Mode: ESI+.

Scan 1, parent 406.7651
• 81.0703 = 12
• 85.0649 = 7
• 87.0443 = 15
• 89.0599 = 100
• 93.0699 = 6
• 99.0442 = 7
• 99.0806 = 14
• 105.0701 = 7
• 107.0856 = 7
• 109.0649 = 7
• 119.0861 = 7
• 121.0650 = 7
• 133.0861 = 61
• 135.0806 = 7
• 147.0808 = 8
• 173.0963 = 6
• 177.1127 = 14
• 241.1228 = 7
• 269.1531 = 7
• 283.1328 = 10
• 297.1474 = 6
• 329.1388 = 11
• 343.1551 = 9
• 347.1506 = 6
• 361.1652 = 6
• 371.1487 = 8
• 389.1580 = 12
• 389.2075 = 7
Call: Fragments with one fitting formula: 135.0806 C9H11O+, 133.0861 C6H13O3+, 121.0650 C8H9O+, 119.0861 C9H11+, 109.0649 C7H9O+, 107.0856 C8H11+, 105.0701 C8H9+, 99.0806 C6H11O+, 99.0442 C5H7O2+, 93.0699 C7H9+, 89.0599 C4H9O2+, 87.0443 C4H7O2+, 85.0649 C5H9O+, 81.0703 C6H9+. Often a marker: 133.0861 (polyethylene glycol unit), 89.0599 (polyethylene glycol unit); isomers are possible. It comes off at 5.9 min.

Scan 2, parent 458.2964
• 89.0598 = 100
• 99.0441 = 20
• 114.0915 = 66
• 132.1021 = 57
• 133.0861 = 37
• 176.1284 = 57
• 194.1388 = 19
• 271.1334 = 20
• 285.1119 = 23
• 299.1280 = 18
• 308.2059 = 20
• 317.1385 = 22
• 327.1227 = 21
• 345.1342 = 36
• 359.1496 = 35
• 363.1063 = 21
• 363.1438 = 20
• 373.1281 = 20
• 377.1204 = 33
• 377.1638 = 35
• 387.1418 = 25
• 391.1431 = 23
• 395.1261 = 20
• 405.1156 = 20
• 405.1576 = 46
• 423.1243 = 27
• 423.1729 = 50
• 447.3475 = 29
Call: Best ion formula, uncertain: C20H44NO10+. Another ion of the same compound would help confirm this. Much of the strong signal is not assigned to this ion. It comes off at 4.7 min.

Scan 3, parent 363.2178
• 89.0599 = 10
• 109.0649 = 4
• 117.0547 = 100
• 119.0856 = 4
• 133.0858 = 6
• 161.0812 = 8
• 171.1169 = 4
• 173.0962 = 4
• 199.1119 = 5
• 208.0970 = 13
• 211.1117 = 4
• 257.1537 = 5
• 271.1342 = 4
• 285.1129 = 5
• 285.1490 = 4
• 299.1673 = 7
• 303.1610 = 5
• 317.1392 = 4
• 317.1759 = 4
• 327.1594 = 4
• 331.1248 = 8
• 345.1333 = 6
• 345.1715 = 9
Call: Fragments with one fitting formula: 161.0812 C7H13O4+, 133.0858 C6H13O3+, 117.0547 C5H9O3+, 89.0599 C4H9O2+. Ranked ion formulas (unconfirmed): C21H31O5+, score 0.14. It comes off at 6.1 min.

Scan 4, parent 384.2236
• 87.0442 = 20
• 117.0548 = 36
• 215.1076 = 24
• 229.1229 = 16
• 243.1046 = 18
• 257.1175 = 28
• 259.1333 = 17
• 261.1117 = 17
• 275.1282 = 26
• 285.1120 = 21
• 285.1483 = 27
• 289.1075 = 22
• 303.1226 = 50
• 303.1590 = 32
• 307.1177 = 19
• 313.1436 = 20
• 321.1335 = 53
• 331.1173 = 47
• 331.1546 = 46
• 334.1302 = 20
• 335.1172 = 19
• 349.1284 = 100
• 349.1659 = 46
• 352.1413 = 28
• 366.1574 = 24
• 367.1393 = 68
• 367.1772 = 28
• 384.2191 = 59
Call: Fragments with one fitting formula: 117.0548 C5H9O3+, 87.0442 C4H7O2+. It comes off at 4.8 min.

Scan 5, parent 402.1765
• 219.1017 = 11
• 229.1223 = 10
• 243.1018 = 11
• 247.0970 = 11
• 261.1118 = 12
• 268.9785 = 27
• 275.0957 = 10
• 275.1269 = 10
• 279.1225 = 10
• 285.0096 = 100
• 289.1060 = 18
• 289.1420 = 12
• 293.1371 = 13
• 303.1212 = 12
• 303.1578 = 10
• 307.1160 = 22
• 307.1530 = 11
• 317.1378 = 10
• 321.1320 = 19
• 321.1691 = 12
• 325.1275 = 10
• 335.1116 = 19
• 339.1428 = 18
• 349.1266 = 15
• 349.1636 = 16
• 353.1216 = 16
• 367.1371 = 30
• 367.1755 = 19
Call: The ion is C18H28NO9+. A better scan would help confirm this. It comes off at 5.7 min.

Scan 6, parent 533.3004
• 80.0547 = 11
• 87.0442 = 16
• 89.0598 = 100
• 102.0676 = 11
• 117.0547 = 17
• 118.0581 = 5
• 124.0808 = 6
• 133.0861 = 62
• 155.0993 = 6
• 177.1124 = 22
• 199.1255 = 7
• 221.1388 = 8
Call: Fragments with one fitting formula: 133.0861 C6H13O3+, 117.0547 C5H9O3+, 89.0598 C4H9O2+, 87.0442 C4H7O2+. Often a marker: 133.0861 (polyethylene glycol unit), 89.0598 (polyethylene glycol unit); isomers are possible. It comes off at 5.6 min.

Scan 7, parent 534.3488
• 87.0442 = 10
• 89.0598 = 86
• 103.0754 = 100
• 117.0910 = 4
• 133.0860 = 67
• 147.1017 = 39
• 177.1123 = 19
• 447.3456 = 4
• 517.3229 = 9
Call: Likely COCCOCCOCCOCCOCCOCCOCCOCCOCCOCCOCCO (C23H48O12, [M+NH4]+). Likely class: Organooxygen compounds. It comes off at 4.8 min.
Peaks: 517.3229 C23H49O12+ loss of NH3; 177.1123 C8H17O4+; 147.1017 C7H15O3+ from *CCOCCOCCOC; 133.0860 C6H13O3+; 117.0910 C6H13O2+; 103.0754 C5H11O2+ from *CCOCCOC; 89.0598 C4H9O2+; 87.0442 C4H7O2+
Candidates for C23H48O12 [M+NH4]+, with the chance of each: COCCOCCOCCOCCOCCOCCOCCOCCOCCOCCOCCO 0.77; not listed 0.23

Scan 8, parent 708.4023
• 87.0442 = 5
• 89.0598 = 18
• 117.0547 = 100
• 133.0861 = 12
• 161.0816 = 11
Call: [M+NH4]+ of C30H58O17; a weak lead is COC(=O)COCCOCCOCCOCCOCCOCCOCCOCCOCCOCCOCCOCCOCC(=O)OC or something close to it. Likely class: Carboxylic acids and derivatives. It comes off at 6.1 min.
Peaks: 161.0816 C7H13O4+; 133.0861 C6H13O3+; 117.0547 C5H9O3+; 89.0598 C4H9O2+; 87.0442 C4H7O2+
Candidates for C30H58O17 [M+NH4]+, with the chance of each: COC(=O)COCCOCCOCCOCCOCCOCCOCCOCCOCCOCCOCCOCCOCC(=O)OC 0.41; O=C(O)CCOCCOCCOCCOCCOCCOCCOCCOCCOCCOCCOCCOCCOCCC(=O)O 0.30; not listed 0.29

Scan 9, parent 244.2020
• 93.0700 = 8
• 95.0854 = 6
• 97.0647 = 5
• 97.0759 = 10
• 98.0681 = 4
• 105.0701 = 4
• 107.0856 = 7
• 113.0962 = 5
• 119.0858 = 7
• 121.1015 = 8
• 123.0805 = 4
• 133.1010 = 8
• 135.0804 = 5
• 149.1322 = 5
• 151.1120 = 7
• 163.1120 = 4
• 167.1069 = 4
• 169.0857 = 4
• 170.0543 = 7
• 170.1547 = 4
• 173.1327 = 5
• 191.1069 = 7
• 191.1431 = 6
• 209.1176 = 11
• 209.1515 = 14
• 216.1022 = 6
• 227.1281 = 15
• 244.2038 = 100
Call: Fragments with one fitting formula: 170.1547 C10H20NO+, 149.1322 C11H17+, 121.1015 C9H13+, 113.0962 C7H13O+, 107.0856 C8H11+, 97.0759 C5H9N2+, 97.0647 C6H9O+, 95.0854 C7H11+, 93.0700 C7H9+. It comes off at 5.4 min.

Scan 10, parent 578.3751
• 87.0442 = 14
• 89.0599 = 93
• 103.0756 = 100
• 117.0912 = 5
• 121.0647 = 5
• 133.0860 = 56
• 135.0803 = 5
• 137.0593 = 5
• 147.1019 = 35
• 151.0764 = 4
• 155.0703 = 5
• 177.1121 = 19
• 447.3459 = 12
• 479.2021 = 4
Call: Tentatively COCCOCCOCCOCCOCCOCCOCCOCCOCCOCCOCCOCCO (C25H52O13, [M+NH4]+). Likely class: Organooxygen compounds. It comes off at 5.0 min.
Peaks: 177.1121 C8H17O4+; 155.0703 C8H11O3+; 151.0764 C9H11O2+; 147.1019 C7H15O3+; 137.0593 C8H9O2+; 135.0803 C9H11O+; 133.0860 C6H13O3+; 121.0647 C8H9O+; 117.0912 C6H13O2+; 103.0756 C5H11O2+; 89.0599 C4H9O2+; 87.0442 C4H7O2+
Candidates for C25H52O13 [M+NH4]+, with the chance of each: COCCOCCOCCOCCOCCOCCOCCOCCOCCOCCOCCOCCO 0.67; not listed 0.33

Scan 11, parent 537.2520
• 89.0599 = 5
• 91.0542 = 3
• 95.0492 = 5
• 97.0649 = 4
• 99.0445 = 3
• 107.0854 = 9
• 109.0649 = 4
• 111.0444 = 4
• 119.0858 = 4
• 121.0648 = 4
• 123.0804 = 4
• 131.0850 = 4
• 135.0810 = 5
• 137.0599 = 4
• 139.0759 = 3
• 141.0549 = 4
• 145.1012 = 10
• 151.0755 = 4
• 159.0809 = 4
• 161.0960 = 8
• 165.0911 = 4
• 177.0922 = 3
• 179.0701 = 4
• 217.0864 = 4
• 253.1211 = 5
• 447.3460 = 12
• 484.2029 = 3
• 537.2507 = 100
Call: Fragments with one fitting formula: 145.1012 C11H13+, 141.0549 C7H9O3+, 139.0759 C8H11O2+, 135.0810 C9H11O+, 131.0850 C10H11+, 123.0804 C8H11O+, 121.0648 C8H9O+, 119.0858 C9H11+, 111.0444 C6H7O2+, 109.0649 C7H9O+, 107.0854 C8H11+, 99.0445 C5H7O2+, 97.0649 C6H9O+, 95.0492 C6H7O+, 91.0542 C7H7+, 89.0599 C4H9O2+. Often a marker: 91.0542 (benzyl or tropylium), 89.0599 (polyethylene glycol unit); isomers are possible. It comes off at 5.6 min.

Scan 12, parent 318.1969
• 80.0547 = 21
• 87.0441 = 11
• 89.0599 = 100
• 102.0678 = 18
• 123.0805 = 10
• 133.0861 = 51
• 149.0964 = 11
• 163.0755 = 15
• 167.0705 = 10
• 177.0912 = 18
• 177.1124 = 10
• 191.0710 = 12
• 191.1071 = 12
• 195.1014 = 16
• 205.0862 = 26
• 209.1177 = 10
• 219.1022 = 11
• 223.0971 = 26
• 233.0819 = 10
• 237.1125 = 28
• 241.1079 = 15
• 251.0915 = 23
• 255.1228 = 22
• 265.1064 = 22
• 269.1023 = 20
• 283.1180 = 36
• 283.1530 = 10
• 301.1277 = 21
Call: Fragments with one fitting formula: 89.0599 C4H9O2+, 87.0441 C4H7O2+. Often a marker: 89.0599 (polyethylene glycol unit); isomers are possible. It comes off at 4.7 min.

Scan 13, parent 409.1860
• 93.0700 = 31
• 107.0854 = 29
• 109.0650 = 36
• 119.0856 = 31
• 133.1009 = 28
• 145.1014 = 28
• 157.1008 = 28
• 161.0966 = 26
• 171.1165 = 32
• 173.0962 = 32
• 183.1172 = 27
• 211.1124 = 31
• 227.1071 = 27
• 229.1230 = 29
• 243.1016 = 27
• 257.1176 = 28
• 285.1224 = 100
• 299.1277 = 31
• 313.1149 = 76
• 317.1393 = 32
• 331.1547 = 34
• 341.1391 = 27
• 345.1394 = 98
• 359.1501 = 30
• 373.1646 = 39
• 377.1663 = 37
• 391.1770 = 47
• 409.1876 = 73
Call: Ion C21H29O8+, likely [M+H]+ of C21H28O8; structure open. It comes off at 6.5 min.
Peaks: 409.1876 C21H29O8+ precursor; 391.1770 C21H27O7+ loss of H2O; 373.1646 C21H25O6+ loss of 2 H2O; 359.1501 C20H23O6+ loss of CH6O2; 341.1391 C20H21O5+ loss of CH8O3; 331.1547 C19H23O5+ loss of C2H6O3; 317.1393 C18H21O5+ loss of C3H8O3; 299.1277 C18H19O4+; 257.1176 C16H17O3+; 243.1016 C15H15O3+; 229.1230 C15H17O2+; 227.1071 C15H15O2+; 211.1124 C15H15O+; 183.1172 C14H15+; 173.0962 C12H13O+; 171.1165 C13H15+; 161.0966 C11H13O+; 157.1008 C12H13+; 145.1014 C11H13+; 133.1009 C10H13+; 119.0856 C9H11+; 109.0650 C7H9O+; 107.0854 C8H11+; 93.0700 C7H9+

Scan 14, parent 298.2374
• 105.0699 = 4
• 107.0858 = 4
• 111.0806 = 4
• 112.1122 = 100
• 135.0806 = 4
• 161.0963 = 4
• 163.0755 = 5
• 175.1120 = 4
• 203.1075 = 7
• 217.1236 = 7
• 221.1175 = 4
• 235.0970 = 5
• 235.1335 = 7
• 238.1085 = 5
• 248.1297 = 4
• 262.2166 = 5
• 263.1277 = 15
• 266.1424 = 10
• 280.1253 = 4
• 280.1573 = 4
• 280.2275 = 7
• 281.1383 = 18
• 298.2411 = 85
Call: Ranked ion formulas (unconfirmed): C17H32NO3+, score 0.66. If right, neutral C17H31NO3, [M+H]+. Assuming C17H32NO3+: fragments: 280.2275 C17H30NO2+, 262.2166 C17H28NO+, 163.0755 C10H11O2+, 161.0963 C11H13O+, 135.0806 C9H11O+, 112.1122 C7H14N+, 111.0806 C7H11O+, 107.0858 C8H11+, 105.0699 C8H9+. It comes off at 6.1 min.

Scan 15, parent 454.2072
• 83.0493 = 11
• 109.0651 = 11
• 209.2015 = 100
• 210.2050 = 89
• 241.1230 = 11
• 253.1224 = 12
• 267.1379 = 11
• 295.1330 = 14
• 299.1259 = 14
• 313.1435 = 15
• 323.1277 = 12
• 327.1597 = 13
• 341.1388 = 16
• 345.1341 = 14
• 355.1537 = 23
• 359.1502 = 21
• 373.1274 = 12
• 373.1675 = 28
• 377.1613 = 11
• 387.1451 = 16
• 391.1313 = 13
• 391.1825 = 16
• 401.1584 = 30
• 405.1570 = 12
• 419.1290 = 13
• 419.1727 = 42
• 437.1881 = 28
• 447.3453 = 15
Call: Best ion formula, uncertain: C23H28N5O5+. It comes off at 5.7 min.
Peaks: 419.1727 C23H23N4O4+ loss of H2O + NH3; 405.1570 C22H21N4O4+ loss of CH7NO; 387.1451 C22H19N4O3+ loss of CH9NO2; 377.1613 C21H21N4O3+ loss of C2H7NO2; 373.1675 C22H21N4O2+ loss of CH7NO3; 359.1502 C21H19N4O2+ loss of C2H9NO3; 345.1341 C20H17N4O2+; 323.1277 C20H19O4+; 313.1435 C19H21O4+; 299.1259 C16H17N3O3+•; 295.1330 C19H19O3+; 267.1379 C18H19O2+; 253.1224 C17H17O2+; 241.1230 C16H17O2+; 109.0651 C7H9O+; 83.0493 C5H7O+

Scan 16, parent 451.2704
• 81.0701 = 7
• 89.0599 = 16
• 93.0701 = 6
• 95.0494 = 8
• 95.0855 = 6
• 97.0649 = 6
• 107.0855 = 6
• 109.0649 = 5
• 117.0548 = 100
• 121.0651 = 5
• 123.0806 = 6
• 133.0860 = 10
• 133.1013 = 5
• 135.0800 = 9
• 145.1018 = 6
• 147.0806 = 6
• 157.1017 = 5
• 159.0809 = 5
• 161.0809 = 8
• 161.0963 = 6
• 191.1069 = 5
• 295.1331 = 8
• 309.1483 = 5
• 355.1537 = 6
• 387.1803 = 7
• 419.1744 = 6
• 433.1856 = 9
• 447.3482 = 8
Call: Fragments with one fitting formula: 157.1017 C12H13+, 145.1018 C11H13+, 133.1013 C10H13+, 133.0860 C6H13O3+, 123.0806 C8H11O+, 121.0651 C8H9O+, 117.0548 C5H9O3+, 109.0649 C7H9O+, 107.0855 C8H11+, 97.0649 C6H9O+, 95.0855 C7H11+, 95.0494 C6H7O+, 93.0701 C7H9+, 89.0599 C4H9O2+, 81.0701 C6H9+. Often a marker: 89.0599 (polyethylene glycol unit); isomers are possible. Ranked ion formulas (unconfirmed): C25H39O7+, score 0.17. It comes off at 6.5 min.

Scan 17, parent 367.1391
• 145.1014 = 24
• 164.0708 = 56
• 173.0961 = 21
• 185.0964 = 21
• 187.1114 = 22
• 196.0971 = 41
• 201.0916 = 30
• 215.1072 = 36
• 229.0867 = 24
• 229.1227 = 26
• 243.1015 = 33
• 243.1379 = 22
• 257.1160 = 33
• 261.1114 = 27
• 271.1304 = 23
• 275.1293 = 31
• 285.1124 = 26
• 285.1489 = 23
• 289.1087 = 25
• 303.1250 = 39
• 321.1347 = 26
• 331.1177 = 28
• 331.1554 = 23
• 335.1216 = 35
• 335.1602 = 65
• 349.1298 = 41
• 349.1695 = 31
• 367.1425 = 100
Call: Precursor loses 2 H2O to 331.1177, CH2O2 to 321.1347. Fragments with one fitting formula: 145.1014 C11H13+. It comes off at 4.8 min.

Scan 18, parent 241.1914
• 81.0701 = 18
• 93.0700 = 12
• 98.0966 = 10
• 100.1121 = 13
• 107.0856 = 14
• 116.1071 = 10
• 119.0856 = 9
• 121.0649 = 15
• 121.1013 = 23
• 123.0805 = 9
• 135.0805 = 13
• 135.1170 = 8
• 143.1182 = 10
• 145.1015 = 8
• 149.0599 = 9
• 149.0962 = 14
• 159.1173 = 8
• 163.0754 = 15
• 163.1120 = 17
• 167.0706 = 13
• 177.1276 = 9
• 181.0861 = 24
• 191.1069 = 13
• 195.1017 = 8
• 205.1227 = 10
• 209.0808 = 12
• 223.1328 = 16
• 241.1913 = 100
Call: The ion is C13H25N2O2+. A better scan would help confirm this. It comes off at 5.4 min.
Peaks: 241.1913 C13H25N2O2+ precursor; 177.1276 C12H17O+ loss of CH8N2O; 163.1120 C11H15O+ loss of C2H10N2O; 159.1173 C12H15+ loss of CH10N2O2; 149.0962 C10H13O+ loss of C3H12N2O; 145.1015 C11H13+ loss of C2H12N2O2; 143.1182 C7H15N2O+ loss of C6H10O; 135.1170 C10H15+; 123.0805 C8H11O+; 121.1013 C9H13+; 121.0649 C8H9O+; 119.0856 C9H11+; 116.1071 C6H14NO+; 107.0856 C8H11+; 100.1121 C6H14N+; 98.0966 C6H12N+; 93.0700 C7H9+; 81.0701 C6H9+

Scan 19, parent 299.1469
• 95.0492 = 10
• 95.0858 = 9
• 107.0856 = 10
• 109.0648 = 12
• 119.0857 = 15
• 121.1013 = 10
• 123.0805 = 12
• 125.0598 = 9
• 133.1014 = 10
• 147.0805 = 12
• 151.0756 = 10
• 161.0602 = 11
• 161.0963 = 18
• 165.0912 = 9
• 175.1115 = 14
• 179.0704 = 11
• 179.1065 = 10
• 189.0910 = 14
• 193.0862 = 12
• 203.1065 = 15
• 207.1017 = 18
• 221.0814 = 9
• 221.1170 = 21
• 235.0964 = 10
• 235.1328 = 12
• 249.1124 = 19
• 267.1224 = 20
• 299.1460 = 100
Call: Best ion formula, uncertain: C13H24NaO6+. Another ion of the same compound would help confirm this. It comes off at 6.4 min.
Peaks: 299.1460 C13H24NaO6+ precursor; 221.1170 C13H17O3+ loss of H7NaO3; 207.1017 C12H15O3+ loss of CH9NaO3; 203.1065 C13H15O2+ loss of H9NaO4; 193.0862 C11H13O3+; 189.0910 C12H13O2+; 179.1065 C11H15O2+; 179.0704 C10H11O3+; 175.1115 C12H15O+; 165.0912 C10H13O2+; 161.0963 C11H13O+; 161.0602 C10H9O2+; 151.0756 C9H11O2+; 147.0805 C10H11O+; 133.1014 C10H13+; 125.0598 C7H9O2+; 123.0805 C8H11O+; 121.1013 C9H13+; 119.0857 C9H11+; 109.0648 C7H9O+; 107.0856 C8H11+; 95.0858 C7H11+; 95.0492 C6H7O+

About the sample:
Species named by the depositors: Coral reef
Sample: setting: coral reef, Mo'orea (mesocosm incubation); material: seawater exudate (dissolved organic matter)
Project: IIN - Coral Reef Metabolites Moorea
Keywords: GNPS, iin, coral reef, Moorea
